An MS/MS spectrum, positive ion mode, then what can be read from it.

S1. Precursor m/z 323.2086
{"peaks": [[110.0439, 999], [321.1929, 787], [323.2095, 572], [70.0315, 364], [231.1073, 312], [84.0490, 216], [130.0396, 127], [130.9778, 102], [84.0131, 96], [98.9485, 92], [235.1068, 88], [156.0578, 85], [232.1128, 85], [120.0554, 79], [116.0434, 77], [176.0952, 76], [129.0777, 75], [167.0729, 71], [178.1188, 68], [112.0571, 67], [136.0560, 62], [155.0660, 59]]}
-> Unassigned. It comes off at 4.2 min.

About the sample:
Organism: Paenibacillus
Instrument: impact HD
Sample metadata: material: bacterial culture extract; medium: Nutrient Broth; time: 48 h
Dataset: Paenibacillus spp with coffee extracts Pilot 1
